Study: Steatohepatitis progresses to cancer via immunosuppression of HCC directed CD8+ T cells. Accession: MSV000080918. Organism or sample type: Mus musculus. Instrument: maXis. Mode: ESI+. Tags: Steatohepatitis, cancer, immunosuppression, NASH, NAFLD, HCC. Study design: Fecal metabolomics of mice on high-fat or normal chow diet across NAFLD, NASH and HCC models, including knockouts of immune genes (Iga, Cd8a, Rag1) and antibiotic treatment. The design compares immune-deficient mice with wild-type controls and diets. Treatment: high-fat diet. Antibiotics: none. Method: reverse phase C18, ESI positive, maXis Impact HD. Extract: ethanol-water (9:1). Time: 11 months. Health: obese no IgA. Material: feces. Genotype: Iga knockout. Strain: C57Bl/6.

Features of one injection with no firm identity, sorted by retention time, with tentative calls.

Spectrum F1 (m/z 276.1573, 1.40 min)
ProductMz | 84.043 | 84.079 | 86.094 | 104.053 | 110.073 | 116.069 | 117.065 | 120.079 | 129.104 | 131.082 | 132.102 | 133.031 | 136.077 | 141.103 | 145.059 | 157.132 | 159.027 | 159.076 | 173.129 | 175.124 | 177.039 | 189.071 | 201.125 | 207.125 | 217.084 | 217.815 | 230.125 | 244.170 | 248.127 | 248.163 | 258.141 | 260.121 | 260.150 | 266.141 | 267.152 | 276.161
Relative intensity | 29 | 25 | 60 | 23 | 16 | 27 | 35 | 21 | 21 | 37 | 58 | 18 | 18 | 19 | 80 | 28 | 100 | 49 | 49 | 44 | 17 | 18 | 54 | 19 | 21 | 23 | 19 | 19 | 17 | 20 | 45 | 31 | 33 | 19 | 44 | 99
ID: Precursor loses CO to 248.163, C3H9N to 217.084, C2H5NO2 to 201.125. By mass alone: 141.103 C7H13N2O+. No formula scored well. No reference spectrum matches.

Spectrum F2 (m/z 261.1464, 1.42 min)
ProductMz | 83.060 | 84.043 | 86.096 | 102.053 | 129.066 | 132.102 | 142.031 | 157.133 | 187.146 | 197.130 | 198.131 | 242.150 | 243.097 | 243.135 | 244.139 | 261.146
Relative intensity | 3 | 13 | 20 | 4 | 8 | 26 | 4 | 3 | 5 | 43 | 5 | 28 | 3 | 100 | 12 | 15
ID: Tentatively Glu-Leu, CC(C)CC(NC(=O)C(N)CCC(=O)O)C(=O)O or a related isomer (C11H20N2O5, [M+H]+).
Candidates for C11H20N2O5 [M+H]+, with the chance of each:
- 18% Glu-Leu, CC(C)CC(NC(=O)C(N)CCC(=O)O)C(=O)O
- 14% glutamylisoleucine, CCC(C)C(NC(=O)C(N)CCC(=O)O)C(=O)O
- 5% gamma-Glutamylleucine, CC(C)CC(NC(=O)CCC(N)C(=O)O)C(=O)O
- 63% not listed
Fragment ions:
- 86.096: C5H12N+
- 129.066: C5H9N2O2+
- 132.102: C6H14NO2+
- 197.130: C10H17N2O2+ (CH2O2 + H2O lost)
- 243.135: C11H19N2O4+ (H2O lost)
- 261.146: C11H21N2O5+ (precursor)

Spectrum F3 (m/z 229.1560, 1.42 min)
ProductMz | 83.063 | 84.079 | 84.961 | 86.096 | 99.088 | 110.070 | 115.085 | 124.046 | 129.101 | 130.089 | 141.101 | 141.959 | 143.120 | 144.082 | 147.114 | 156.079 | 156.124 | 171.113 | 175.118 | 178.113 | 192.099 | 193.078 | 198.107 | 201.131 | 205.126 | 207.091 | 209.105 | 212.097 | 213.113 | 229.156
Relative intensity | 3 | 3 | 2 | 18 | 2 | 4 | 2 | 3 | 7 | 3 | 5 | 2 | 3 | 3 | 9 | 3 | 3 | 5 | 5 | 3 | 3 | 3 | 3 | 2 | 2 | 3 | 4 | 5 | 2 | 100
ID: Best ion formula, uncertain: C11H21N2O3+. A better scan would help confirm this.

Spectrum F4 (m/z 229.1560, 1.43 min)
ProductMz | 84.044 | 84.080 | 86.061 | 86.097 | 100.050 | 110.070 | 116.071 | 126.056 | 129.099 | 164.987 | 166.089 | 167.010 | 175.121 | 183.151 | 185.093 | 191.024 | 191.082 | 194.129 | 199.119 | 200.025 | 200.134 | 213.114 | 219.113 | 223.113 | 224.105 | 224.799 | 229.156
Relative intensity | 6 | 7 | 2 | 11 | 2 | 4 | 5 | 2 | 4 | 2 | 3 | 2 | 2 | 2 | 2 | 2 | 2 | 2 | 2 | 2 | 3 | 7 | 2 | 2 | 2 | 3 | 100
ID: Best ion formula, uncertain: C11H21N2O3+.

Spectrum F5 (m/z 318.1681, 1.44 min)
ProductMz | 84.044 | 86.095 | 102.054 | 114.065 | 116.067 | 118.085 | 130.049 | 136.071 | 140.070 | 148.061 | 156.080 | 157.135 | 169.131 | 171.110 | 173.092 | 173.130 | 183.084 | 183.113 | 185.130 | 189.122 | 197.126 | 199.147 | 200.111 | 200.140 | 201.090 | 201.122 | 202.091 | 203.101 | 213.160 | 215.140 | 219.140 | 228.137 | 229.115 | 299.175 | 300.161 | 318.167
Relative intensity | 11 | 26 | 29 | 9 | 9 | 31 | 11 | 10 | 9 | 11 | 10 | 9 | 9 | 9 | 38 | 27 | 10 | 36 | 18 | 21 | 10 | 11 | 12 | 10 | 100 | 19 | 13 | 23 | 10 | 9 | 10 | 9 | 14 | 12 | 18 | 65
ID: Ion C13H24N3O6+, likely [M+H]+ of C13H23N3O6; structure open. A better scan would help confirm this.
Fragment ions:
- 84.044: C4H6NO+
- 86.095: C5H12N+
- 102.054: C4H8NO2+
- 118.085: C5H12NO2+
- 136.071: C3H10N3O3+
- 140.070: C7H10NO2+
- 148.061: C5H10NO4+
- 156.080: C11H10N+
- 173.092: C7H13N2O3+
- 183.113: C9H15N2O2+
- 185.130: C9H17N2O2+
- 200.140: C9H18N3O2+
- 201.090: C11H11N3O+•
- 203.101: C8H15N2O4+
- 213.160: C11H21N2O2+
- 215.140: C10H19N2O3+
- 318.167: C13H24N3O6+ (precursor)

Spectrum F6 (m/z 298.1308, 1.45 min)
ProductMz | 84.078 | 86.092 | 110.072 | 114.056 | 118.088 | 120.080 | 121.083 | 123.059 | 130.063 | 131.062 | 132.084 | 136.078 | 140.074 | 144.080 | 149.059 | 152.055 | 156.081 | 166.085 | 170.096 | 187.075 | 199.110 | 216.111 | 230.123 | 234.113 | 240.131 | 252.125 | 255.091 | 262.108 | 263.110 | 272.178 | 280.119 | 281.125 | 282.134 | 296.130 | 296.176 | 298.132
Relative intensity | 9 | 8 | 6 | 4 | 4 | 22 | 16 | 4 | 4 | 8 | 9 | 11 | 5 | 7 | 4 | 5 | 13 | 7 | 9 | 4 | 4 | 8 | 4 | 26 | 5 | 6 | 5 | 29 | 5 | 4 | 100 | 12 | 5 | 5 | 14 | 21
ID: Best ion formula, uncertain: C14H20NO6+.
Fragment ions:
- 120.080: C8H10N+
- 144.080: C10H10N+
- 149.059: C9H9O2+
- 152.055: C4H10NO5+
- 156.081: C11H10N+
- 170.096: C12H12N+
- 187.075: C12H11O2+
- 234.113: C13H16NO3+ (CH2O2 + H2O lost)
- 262.108: C14H16NO4+ (2 H2O lost)
- 280.119: C14H18NO5+ (H2O lost)
- 298.132: C14H20NO6+ (precursor)

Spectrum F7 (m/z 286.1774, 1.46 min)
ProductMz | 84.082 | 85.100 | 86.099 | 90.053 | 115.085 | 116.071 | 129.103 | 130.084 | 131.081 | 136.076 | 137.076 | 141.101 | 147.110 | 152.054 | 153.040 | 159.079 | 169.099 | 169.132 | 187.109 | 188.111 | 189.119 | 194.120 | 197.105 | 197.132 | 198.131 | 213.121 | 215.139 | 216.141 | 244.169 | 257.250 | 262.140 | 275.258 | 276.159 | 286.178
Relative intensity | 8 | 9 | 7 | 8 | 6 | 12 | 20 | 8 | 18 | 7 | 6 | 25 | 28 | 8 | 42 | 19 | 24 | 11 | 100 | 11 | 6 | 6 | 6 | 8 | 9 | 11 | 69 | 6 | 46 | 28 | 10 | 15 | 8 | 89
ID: By mass alone: 136.076 C8H10NO+, 131.081 C5H11N2O2+, 129.103 C6H13N2O+, 116.071 C5H10NO2+, 84.082 C5H10N+. No formula scored well. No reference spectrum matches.

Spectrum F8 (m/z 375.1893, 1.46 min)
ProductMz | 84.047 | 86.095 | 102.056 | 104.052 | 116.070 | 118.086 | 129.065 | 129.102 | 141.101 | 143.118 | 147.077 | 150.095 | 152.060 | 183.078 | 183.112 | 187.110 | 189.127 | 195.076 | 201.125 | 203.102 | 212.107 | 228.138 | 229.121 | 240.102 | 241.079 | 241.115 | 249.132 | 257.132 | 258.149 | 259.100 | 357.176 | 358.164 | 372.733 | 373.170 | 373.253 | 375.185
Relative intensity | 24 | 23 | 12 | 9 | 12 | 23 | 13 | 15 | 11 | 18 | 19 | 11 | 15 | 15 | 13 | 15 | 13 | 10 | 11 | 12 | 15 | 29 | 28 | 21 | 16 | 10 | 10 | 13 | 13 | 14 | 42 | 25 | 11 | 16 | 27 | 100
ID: Ion C15H27N4O7+, likely [M+H]+ of C15H26N4O7; structure open. A better scan would help confirm this.
Candidates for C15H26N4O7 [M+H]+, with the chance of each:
- 31% Gln-Glu-Val, CC(C)C(NC(=O)C(CCC(=O)O)NC(=O)C(N)CCC(N)=O)C(=O)O
- 8% Glu-Gln-Val, CC(C)C(NC(=O)C(CCC(N)=O)NC(=O)C(N)CCC(=O)O)C(=O)O
- 61% not listed
Fragment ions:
- 116.070: C5H10NO2+
- 118.086: C5H12NO2+
- 129.065: C5H9N2O2+
- 129.102: C6H13N2O+
- 141.101: C7H13N2O+
- 143.118: C7H15N2O+
- 147.077: C5H11N2O3+
- 183.078: C11H9N3+•
- 183.112: C9H15N2O2+
- 187.110: C11H13N3+•
- 189.127: C13H17O+
- 195.076: C9H11N2O3+
- 201.125: C12H15N3+•
- 203.102: C8H15N2O4+
- 212.107: C14H14NO+
- 228.138: C13H16N4+•
- 229.121: C13H15N3O+•
- 241.079: C5H13N4O7+
- 241.115: C6H17N4O6+
- 357.176: C15H25N4O6+ (H2O lost)
- 375.185: C15H27N4O7+ (precursor)

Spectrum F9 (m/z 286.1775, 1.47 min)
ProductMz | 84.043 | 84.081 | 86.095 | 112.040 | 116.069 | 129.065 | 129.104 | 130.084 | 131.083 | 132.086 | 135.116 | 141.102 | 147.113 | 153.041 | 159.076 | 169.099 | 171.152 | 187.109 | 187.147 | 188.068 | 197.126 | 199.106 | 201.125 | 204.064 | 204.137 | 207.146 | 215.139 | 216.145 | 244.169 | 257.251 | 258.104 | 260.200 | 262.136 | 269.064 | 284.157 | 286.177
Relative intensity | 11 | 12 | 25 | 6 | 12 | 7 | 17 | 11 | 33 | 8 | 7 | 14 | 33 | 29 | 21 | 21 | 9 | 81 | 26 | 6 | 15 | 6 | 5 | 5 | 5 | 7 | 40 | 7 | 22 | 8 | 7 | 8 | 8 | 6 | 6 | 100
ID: Best ion formula, uncertain: C13H24N3O4+. A better scan would help confirm this.

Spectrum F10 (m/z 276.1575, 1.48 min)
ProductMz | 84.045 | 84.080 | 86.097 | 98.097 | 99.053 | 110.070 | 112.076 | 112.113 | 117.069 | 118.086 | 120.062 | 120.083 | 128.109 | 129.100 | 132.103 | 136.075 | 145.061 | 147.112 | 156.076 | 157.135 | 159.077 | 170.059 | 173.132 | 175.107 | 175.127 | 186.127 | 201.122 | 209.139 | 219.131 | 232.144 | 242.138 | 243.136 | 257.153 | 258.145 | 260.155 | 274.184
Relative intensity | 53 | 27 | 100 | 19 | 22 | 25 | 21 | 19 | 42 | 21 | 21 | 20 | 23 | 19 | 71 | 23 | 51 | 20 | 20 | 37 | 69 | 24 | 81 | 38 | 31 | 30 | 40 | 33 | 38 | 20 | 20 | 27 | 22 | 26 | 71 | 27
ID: Best ion formula, uncertain: C11H22N3O5+. A better scan would help confirm this.

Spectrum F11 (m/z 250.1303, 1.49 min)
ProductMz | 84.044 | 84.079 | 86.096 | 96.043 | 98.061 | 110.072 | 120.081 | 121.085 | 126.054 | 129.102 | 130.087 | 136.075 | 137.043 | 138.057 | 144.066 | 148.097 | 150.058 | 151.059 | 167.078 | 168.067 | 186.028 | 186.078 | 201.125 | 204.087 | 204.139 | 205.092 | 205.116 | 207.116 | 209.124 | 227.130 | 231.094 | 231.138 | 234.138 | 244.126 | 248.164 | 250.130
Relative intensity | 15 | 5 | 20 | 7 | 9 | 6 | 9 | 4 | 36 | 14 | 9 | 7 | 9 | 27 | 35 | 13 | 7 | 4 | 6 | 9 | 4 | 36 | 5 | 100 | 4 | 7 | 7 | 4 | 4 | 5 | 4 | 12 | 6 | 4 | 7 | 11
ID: [M+H]+ of C10H19NO6; best candidate, uncertain: CCOC1OC(CO)C(O)C(O)C1NC(C)=O. Likely class: Organooxygen compounds.
Candidates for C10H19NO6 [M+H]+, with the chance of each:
- 58% CCOC1OC(CO)C(O)C(O)C1NC(C)=O
- 42% not listed
Fragment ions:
- 84.044: C4H6NO+
- 86.096: C5H12N+
- 98.061: C5H8NO+
- 120.081: C8H10N+
- 126.054: C6H8NO2+
- 130.087: C6H12NO2+
- 136.075: C8H10NO+
- 144.066: C6H10NO3+
- 148.097: C6H14NO3+
- 204.087: C8H14NO5+ (C2H6O lost)
- 250.130: C10H20NO6+ (precursor)

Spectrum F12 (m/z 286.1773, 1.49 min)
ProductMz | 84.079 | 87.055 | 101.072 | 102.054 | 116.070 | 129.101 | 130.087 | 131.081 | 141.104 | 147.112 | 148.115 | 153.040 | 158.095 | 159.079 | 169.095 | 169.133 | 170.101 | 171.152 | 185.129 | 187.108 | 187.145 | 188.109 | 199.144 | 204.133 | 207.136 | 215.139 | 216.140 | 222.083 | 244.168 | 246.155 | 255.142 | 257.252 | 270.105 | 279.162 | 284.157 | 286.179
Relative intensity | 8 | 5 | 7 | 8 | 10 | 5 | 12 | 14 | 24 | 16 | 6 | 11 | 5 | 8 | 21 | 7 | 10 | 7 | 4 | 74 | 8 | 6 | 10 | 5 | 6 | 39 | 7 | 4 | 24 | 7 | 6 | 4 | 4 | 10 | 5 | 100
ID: By mass alone: 131.081 C5H11N2O2+, 130.087 C6H12NO2+, 116.070 C5H10NO2+, 102.054 C4H8NO2+, 87.055 C3H7N2O+. No formula scored well. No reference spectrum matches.

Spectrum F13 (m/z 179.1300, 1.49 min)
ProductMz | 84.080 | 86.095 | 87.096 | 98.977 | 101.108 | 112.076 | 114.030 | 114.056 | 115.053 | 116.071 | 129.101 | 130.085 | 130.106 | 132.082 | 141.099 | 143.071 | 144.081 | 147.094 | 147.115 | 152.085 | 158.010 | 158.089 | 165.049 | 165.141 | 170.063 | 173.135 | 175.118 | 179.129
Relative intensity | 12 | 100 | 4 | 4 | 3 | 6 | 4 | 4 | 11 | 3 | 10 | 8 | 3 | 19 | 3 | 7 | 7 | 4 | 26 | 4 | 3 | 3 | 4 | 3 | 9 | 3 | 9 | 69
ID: By mass alone: 112.076 C6H10NO+, 86.095 C5H12N+, 84.080 C5H10N+. No formula scored well. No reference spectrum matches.

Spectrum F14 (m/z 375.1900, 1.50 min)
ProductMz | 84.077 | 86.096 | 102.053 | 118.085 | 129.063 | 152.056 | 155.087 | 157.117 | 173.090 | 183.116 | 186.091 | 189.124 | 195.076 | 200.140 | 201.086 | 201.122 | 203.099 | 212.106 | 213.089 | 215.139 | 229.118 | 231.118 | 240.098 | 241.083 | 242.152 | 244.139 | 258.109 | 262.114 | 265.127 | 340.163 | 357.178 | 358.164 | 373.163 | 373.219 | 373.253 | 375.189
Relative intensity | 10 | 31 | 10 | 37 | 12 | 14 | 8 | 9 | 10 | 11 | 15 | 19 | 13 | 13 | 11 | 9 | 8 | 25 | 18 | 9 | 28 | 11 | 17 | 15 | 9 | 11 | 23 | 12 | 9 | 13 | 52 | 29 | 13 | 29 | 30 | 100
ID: Ion C15H27N4O7+, likely [M+H]+ of C15H26N4O7; structure open. A better scan would help confirm this.
Candidates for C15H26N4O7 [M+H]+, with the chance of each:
- 31% Gln-Glu-Val, CC(C)C(NC(=O)C(CCC(=O)O)NC(=O)C(N)CCC(N)=O)C(=O)O
- 8% Glu-Gln-Val, CC(C)C(NC(=O)C(CCC(N)=O)NC(=O)C(N)CCC(=O)O)C(=O)O
- 61% not listed
Fragment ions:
- 86.096: C5H12N+
- 152.056: C4H10NO5+
- 186.091: C12H12NO+
- 189.124: C8H17N2O3+
- 195.076: C9H11N2O3+
- 201.086: C8H13N2O4+
- 201.122: C9H17N2O3+
- 213.089: C12H11N3O+•
- 215.139: C10H19N2O3+
- 229.118: C10H17N2O4+
- 240.098: C10H14N3O4+
- 241.083: C10H13N2O5+
- 258.109: C10H16N3O5+
- 357.178: C15H25N4O6+ (H2O lost)
- 375.189: C15H27N4O7+ (precursor)

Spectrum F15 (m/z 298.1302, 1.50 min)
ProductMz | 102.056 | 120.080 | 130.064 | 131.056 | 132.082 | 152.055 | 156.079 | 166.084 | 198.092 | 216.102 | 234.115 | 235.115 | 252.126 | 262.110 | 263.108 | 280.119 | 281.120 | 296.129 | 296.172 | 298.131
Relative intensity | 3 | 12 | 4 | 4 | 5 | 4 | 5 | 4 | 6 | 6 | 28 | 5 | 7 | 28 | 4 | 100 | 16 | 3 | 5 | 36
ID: Ion C14H20NO6+, likely [M+H]+ of C14H19NO6; structure open. Likely class: Carboxylic acids and derivatives. A better scan would help confirm this.
Candidates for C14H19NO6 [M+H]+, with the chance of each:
- 13% O=C(O)C(Cc1ccccc1)NCC(=O)C(O)C(O)CO
- 87% not listed
Fragment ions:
- 120.080: C8H10N+
- 152.055: C4H10NO5+
- 198.092: C13H12NO+
- 216.102: C13H14NO2+ (CH6O4 lost)
- 280.119: C14H18NO5+ (H2O lost)
- 298.131: C14H20NO6+ (precursor)

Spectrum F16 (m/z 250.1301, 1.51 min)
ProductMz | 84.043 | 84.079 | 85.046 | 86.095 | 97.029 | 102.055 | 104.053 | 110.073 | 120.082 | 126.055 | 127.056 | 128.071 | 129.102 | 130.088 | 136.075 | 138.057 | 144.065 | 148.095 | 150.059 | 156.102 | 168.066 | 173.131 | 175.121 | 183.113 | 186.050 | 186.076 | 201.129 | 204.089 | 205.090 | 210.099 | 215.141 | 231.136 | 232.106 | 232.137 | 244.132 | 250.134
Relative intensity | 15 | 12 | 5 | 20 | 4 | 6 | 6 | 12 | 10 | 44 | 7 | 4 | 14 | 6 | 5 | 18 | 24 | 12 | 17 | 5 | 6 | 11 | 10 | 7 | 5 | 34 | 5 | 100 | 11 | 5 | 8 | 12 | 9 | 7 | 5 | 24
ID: Ion formula C10H20NO6+; adduct and structure open. A better scan would help confirm this.
